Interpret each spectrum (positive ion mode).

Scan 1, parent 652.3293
Top:
409.245 [C20H33N4O5+],294.183 [C17H26O4+•]
High:
410.249,155.081 [C7H11N2O2+],173.093,120.083,197.130,341.149 [C19H21N2O4+]
Mid:
136.076 [C8H10NO+],129.104,187.104,195.114,147.076 [C5H11N2O3+],312.195 [C20H26NO2+],116.070 [C5H10NO2+],169.135,295.184,244.167,70.066,189.088 [C8H9N6+],201.125,126.054,439.194 [C18H27N6O7+],156.079,86.095,652.338 [C29H46N7O10+ precursor],213.123 [C10H17N2O3+],215.141
-> Likely formula C29H45N7O10 ([M+H]+, ion C29H46N7O10+). A better scan would help confirm this. RT = 3.4 min

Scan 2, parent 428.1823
Top:
120.081 [C8H10N+]
High:
235.109
Mid:
86.097 [C5H12N+],166.086 [C9H12NO2+],281.114 [C13H17N2O5+ (loss of C9H9NO)],217.096 [C12H13N2O2+],136.077 [C8H10NO+],173.127,246.077 [C13H12NO4+ (loss of C9H14N2O2)],263.140 [C14H19N2O3+ (loss of C8H7NO3)],185.163,103.054 [C8H7+],426.157,200.072,263.103 [C13H15N2O4+ (loss of C9H11NO2)],72.080 [C4H10N+],215.139 [C10H19N2O3+]
-> Tentatively Phe-Asp-Phe, NC(Cc1ccccc1)C(=O)NC(CC(=O)O)C(=O)NC(Cc1ccccc1)C(=O)O or a related isomer (C22H25N3O6, [M+H]+). RT = 3.8 min.
Candidates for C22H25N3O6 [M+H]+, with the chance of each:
- Phe-Asp-Phe, NC(Cc1ccccc1)C(=O)NC(CC(=O)O)C(=O)NC(Cc1ccccc1)C(=O)O 63%
- something else 37%

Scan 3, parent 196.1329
Top:
109.065 [C7H9O+ (loss of C4H9NO)],135.044
High:
137.097 [C9H13O+ (loss of C2H5NO)],107.049 [C7H7O+ (loss of C4H11NO)],109.102 [C8H13+ (loss of C3H5NO2)],154.122 [C9H16NO+ (loss of C2H2O)],136.112 [C9H14N+ (loss of C2H4O2)]
Mid:
136.046,107.086 [C8H11+ (loss of C3H7NO2)],95.085,79.057,154.941,93.072,119.091,91.055 [C7H7+ (loss of C4H11NO2)]
-> Ion formula probably C11H18NO2+. May be an in-source fragment. RT = 3.9 min

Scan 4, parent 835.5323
Top:
429.261 [C24H38NaO5+],373.274 [C24H37O3+]
High:
355.263 [C24H35O2+],431.276 [C24H40NaO5+],371.258 [C24H35O3+],430.265,426.320,424.306
Mid:
374.277,356.267,372.261,432.280,425.308,391.285 [C24H39O4+],427.324,353.249
-> Tentatively 3-Dehydrocholic acid, CC(CCC(=O)O)C1CCC2C3C(O)CC4CC(=O)CCC4(C)C3CC(O)C12C or a related isomer (C24H38O5, [2M+Na]+). Another ion of the same compound would help confirm this. RT = 5.6 min

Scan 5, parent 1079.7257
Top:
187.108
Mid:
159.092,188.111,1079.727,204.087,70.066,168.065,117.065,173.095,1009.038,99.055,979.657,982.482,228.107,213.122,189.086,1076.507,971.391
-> Low-mass fragments fit 159.092 C10H11N2+, 117.065 C4H9N2O2+, 70.066 C4H8N+. RT = 3.7 min

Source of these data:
Source: Acinonyx jubatus
Mass spectrometer: maXis
Study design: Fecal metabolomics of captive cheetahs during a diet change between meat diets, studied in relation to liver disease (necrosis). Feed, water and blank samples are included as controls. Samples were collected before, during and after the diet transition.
Time: DAY 14
Method: C18 positive ESI maXis
Health: healthy
Treatment: diet change to new meat diet
Material: feces
Study: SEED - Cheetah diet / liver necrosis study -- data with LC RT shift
